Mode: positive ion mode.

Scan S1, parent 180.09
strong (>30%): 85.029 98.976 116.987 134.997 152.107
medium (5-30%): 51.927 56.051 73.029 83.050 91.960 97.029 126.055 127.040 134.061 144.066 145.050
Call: No formula scored well. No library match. It comes off at 10.5 min.

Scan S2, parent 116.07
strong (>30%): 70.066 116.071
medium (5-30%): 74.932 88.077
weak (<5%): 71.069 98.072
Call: Small ions: 88.077 C4H10NO+, 70.066 C4H8N+. Commonly read as 70.066 (proline immonium), though other structures fit. No formula scored well. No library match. It comes off at 10.8 min.

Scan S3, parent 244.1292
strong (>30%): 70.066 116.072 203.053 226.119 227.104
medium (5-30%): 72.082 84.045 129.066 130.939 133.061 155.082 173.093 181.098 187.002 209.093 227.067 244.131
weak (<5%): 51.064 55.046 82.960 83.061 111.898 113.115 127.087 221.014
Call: Small ions: 173.093 C7H13N2O3+, 129.066 C5H9N2O2+, 116.072 C5H10NO2+, 84.045 C4H6NO+, 72.082 C4H10N+, 70.066 C4H8N+. Commonly read as 84.045 (glutamate or glutamine fragment), 70.066 (proline immonium), though other structures fit. No formula scored well. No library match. It comes off at 10.8 min.

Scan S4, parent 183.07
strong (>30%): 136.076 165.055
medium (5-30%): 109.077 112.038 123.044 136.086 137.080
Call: Small ions: 136.076 C8H10NO+, 109.077 C6H9N2+. Commonly read as 136.076 (tyrosine immonium), though other structures fit. No formula scored well. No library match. It comes off at 10.9 min.

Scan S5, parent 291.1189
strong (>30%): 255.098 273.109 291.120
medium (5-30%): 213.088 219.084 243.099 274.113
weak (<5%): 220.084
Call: No formula scored well. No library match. It comes off at 11.2 min.

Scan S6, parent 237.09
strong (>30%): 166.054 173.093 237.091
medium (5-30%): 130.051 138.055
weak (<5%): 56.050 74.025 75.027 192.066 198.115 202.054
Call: Small ions: 173.093 C7H13N2O3+, 130.051 C5H8NO3+. No formula scored well. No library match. It comes off at 11.2 min.

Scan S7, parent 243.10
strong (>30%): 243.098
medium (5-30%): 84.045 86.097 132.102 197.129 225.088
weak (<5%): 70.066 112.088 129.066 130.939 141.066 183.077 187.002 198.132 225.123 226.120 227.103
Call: Small ions: 129.066 C5H9N2O2+, 86.097 C5H12N+, 84.045 C4H6NO+. Commonly read as 86.097 (leucine or isoleucine immonium), 84.045 (glutamate or glutamine fragment), though other structures fit. No formula scored well. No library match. It comes off at 11.6 min.

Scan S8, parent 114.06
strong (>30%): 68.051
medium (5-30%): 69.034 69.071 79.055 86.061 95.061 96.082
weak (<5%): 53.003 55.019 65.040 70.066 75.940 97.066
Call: No formula scored well. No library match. It comes off at 11.6 min.

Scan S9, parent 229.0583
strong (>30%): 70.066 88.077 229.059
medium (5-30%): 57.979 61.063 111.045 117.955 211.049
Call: Small ions: 88.077 C4H10NO+, 70.066 C4H8N+. Commonly read as 70.066 (proline immonium), though other structures fit. No formula scored well. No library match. It comes off at 11.7 min.

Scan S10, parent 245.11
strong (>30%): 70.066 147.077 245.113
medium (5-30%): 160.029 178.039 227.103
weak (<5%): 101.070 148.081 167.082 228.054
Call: Small ions: 147.077 C5H11N2O3+, 70.066 C4H8N+. Commonly read as 70.066 (proline immonium), though other structures fit. No formula scored well. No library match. It comes off at 12.1 min.

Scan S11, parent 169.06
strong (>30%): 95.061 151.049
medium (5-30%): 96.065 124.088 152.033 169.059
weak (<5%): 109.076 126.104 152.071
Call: Small ions: 95.061 C5H7N2+. No formula scored well. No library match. It comes off at 12.1 min.

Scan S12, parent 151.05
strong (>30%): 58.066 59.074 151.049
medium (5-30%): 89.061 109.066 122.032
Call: Small ions: 58.066 C3H8N+. No formula scored well. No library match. It comes off at 12.2 min.

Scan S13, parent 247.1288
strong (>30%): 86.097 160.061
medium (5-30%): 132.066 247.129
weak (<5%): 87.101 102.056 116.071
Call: Small ions: 132.066 C5H10NO3+, 86.097 C5H12N+. Commonly read as 86.097 (leucine or isoleucine immonium), though other structures fit. No formula scored well. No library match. It comes off at 12.3 min.

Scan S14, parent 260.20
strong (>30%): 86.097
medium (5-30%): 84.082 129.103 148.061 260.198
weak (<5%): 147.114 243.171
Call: Small ions: 86.097 C5H12N+, 84.082 C5H10N+. Commonly read as 86.097 (leucine or isoleucine immonium), though other structures fit. No formula scored well. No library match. It comes off at 12.4 min.

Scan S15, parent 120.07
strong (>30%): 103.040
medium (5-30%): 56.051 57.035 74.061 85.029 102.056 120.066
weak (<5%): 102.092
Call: No formula scored well. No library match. It comes off at 12.6 min.

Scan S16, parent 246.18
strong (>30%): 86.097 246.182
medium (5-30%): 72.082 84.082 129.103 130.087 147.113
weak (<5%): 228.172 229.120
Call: Small ions: 147.113 C6H15N2O2+, 129.103 C6H13N2O+. No formula scored well. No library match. It comes off at 12.7 min.

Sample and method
Instrument: Q Exactive
Preparation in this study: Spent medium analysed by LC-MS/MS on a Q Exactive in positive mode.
Sample: run type: medium control; method: Q Exactive, positive mode, LC-MS/MS; treatment: no bacteria (control); material: spent medium
Dataset: Avena isolates exudates uptake
